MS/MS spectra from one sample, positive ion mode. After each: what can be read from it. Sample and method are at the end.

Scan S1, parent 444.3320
strong (>30%): 315.1809 [C16H27O6+] 427.3056 [C24H43O6+ (loss of NH3)]
medium (5-30%): 119.0486 [C8H7O+] 121.0656 [C8H9O+] 133.0860 147.0822 165.0903 [C10H13O2+] 177.1116 209.1170 [C12H17O3+] 233.1899 [C16H25O+] 277.2162 316.1842 317.1854 428.3089 429.3184 444.3314 [C24H46NO6+ (precursor)]
weak (<5%): 119.0820 137.0998 221.1404 227.1272 271.1545 428.3548
Assignment: [M+NH4]+ of C24H42O6, probably CC(C)(C)CC(C)(C)c1ccc(OCCOCCOCCOCCOCCO)cc1. Retention 5.5 min.
Ranked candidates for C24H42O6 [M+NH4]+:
- CC(C)(C)CC(C)(C)c1ccc(OCCOCCOCCOCCOCCO)cc1 (0.74)
- CCCCCC(C)(C)c1ccc(OCCOCCOCCOCCOCCO)cc1 (0.05)
- not listed (0.21)

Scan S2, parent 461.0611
strong (>30%): 134.0959 [C9H12N+] 179.0021 [C7H9Cl2O+] 206.9972 [C8H9Cl2O2+] 219.0956 242.9741 [C6H9Cl2N2O2S+] 244.9722
medium (5-30%): 135.1003 143.0262 [C7H8ClO+] 144.0319 146.9755 [C6H5Cl2+] 171.0201 [C8H8ClO2+] 180.0080 180.9994 188.0519 [C11H10NS+] 208.9959 [C8H11Cl2S+] 220.0989 221.0919 246.9715 461.0644 [C20H24Cl3N2O2S+ (precursor)]
weak (<5%): 145.0233 148.9715 186.0356
Assignment: Tentatively Barbamide, COC(=CC(=O)N(C)C(Cc1ccccc1)c1nccs1)CC(C)C(Cl)(Cl)Cl (C20H23Cl3N2O2S, [M+H]+). Retention 6.3 min.
Ranked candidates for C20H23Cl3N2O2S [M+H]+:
- Barbamide, COC(=CC(=O)N(C)C(Cc1ccccc1)c1nccs1)CC(C)C(Cl)(Cl)Cl (0.53)
- not listed (0.47)

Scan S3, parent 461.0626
strong (>30%): 134.0969 [C9H12N+] 219.0952 242.9749 244.9717
medium (5-30%): 135.0990 143.0256 [C7H8ClO+] 144.0331 171.0206 [C8H8ClO2+] 179.0030 180.9994 188.0537 [C11H10NS+] 206.9976 208.9939 220.0983 461.0609 [C20H24Cl3N2O2S+ (precursor)]
weak (<5%): 145.0235 146.0283 180.0056 182.9522 221.0942 243.9770 245.9734
Assignment: Tentatively Barbamide, COC(=CC(=O)N(C)C(Cc1ccccc1)c1nccs1)CC(C)C(Cl)(Cl)Cl (C20H23Cl3N2O2S, [M+H]+). Retention 6.3 min.
Ranked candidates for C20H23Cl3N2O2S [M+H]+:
- Barbamide, COC(=CC(=O)N(C)C(Cc1ccccc1)c1nccs1)CC(C)C(Cl)(Cl)Cl (0.53)
- not listed (0.47)

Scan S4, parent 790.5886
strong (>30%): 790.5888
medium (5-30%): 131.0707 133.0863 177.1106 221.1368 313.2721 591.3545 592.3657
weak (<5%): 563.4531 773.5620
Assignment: Losses from the precursor: NH3 to 773.5620. By mass alone: 133.0863 C6H13O3+, 131.0707 C6H11O3+. Commonly read as 133.0863 (polyethylene glycol unit), though other structures fit. No formula scored well. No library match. Retention 6.8 min.

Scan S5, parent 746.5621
strong (>30%): 547.3317 [C24H51O13+] 746.5609 [C37H80NO13+ (precursor)]
medium (5-30%): 133.0875 177.1106 548.3323
Assignment: Best ion formula, uncertain: C37H80NO13+. Class: Organooxygen compounds. Retention 6.8 min.

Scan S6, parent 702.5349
strong (>30%): 503.3032 [C22H47O12+] 702.5371 [C35H76NO12+ (precursor)]
medium (5-30%): 133.0857 [C6H13O3+] 177.1071 309.1883 504.3055 505.3097 685.5059 [C35H73O12+ (loss of NH3)]
weak (<5%): 221.1336 [C17H17+] 699.3658
Assignment: Ion C35H76NO12+, likely [M+NH4]+ of C35H72O12; structure open. Class: Organooxygen compounds. Retention 6.9 min.
Ranked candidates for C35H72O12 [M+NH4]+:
- CCCCCCCCCCCC(C)OCCOCCOCCOCCOCCOCCOCCOCCOCCOCCOCCO (in silico) (0.06)
- CCCCCCCCCCCCCOCCOCCOCCOCCOCCOCCOCCOCCOCCOCCOCCO (0.05)
- not listed (0.89)

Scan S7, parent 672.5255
strong (>30%): 459.2810 [C20H43O11+] 672.5250 [C34H74NO11+ (precursor)]
medium (5-30%): 133.0855 [C6H13O3+] 177.1117 [C8H17O4+] 460.2862 461.2774 655.5084
weak (<5%): 415.2472
Assignment: Best ion formula, uncertain: C34H74NO11+. Retention 7.5 min.

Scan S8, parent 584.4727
strong (>30%): 371.2272 [C16H35O9+] 584.4734 [C30H66NO9+ (precursor)]
medium (5-30%): 133.0846 177.1137 [C11H15NO+•] 372.2369 567.4501 [C30H63O9+ (loss of NH3)]
weak (<5%): 221.1397 [C10H21O5+] 582.3389
Assignment: Ion C30H66NO9+, likely [M+NH4]+ of C30H62O9; structure open. A better scan would help confirm this. Retention 7.6 min.
Ranked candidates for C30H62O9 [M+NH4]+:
- CCCCCCCCCCCCCCOCCOCCOCCOCCOCCOCCOCCOCCO (0.31)
- CCCCCCCCCCCCC(C)OCCOCCOCCOCCOCCOCCOCCOCCO (in silico) (0.03)
- not listed (0.66)

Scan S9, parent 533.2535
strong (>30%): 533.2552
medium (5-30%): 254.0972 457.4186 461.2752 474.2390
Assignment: Best ion formula, uncertain: C33H33N4O3+. A better scan would help confirm this. Retention 8.8 min.

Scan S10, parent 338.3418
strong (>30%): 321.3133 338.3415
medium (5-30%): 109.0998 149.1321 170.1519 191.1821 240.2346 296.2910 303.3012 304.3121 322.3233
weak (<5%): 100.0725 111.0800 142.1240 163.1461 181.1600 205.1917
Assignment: The ion is C22H44NO+. A better scan would help confirm this. Retention 10.1 min.

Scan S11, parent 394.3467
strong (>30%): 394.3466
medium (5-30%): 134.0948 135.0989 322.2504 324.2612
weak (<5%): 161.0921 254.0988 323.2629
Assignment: The ion is C28H44N+. A better scan would help confirm this. Retention 11.0 min.

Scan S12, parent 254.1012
strong (>30%): 172.0972 [C8H14NO3+ (loss of C2H3NaO2)]
medium (5-30%): 173.1009 194.0770 254.1014 [C10H17NNaO5+ (precursor)]
weak (<5%): 174.1011 186.1149
Assignment: Tentatively 2-[acetyl(2-acetyloxyethyl)amino]ethyl acetate, CC(=O)OCCN(CCOC(C)=O)C(C)=O or a related isomer (C10H17NO5, [M+Na]+). Class: Carboxylic acids and derivatives. Retention 11.0 min.
Ranked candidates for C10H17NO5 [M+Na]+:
- 2-[acetyl(2-acetyloxyethyl)amino]ethyl acetate, CC(=O)OCCN(CCOC(C)=O)C(C)=O (0.28)
- not listed (0.72)

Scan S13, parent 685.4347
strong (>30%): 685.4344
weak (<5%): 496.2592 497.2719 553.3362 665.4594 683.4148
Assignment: Best ion formula, uncertain: C42H63NaO4P+. This ion alone may not settle the call. Retention 11.2 min.

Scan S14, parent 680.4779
strong (>30%): 495.2647 [C30H40O4P+] 663.4504 [C42H64O4P+ (loss of NH3)] 664.4558
medium (5-30%): 439.2025 [C26H32O4P+] 440.2064 496.2670 497.2669 551.3265 [C34H48O4P+] 552.3285 607.3885 [C38H56O4P+ (loss of C4H11N)] 665.4576
weak (<5%): 608.3880 [C37H55NO4P+ (loss of C5H12)] 666.4518 678.4954
Assignment: [M+NH4]+ of C42H63O4P, probably Tris(2,4-di-tert-butylphenyl)phosphate, CC(C)(C)c1ccc(OP(=O)(Oc2ccc(C(C)(C)C)cc2C(C)(C)C)Oc2ccc(C(C)(C)C)cc2C(C)(C)C)c(C(C)(C)C)c1. Class: Organic phosphoric acids and derivatives. Retention 11.3 min.
Ranked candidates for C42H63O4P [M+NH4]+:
- Tris(2,4-di-tert-butylphenyl)phosphate, CC(C)(C)c1ccc(OP(=O)(Oc2ccc(C(C)(C)C)cc2C(C)(C)C)Oc2ccc(C(C)(C)C)cc2C(C)(C)C)c(C(C)(C)C)c1 (0.78)
- not listed (0.22)

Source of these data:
Sample origin: Cyanobacteria
Acquired on: maXis
Dataset: Cyanobacteria Plate 32 33 34
Repository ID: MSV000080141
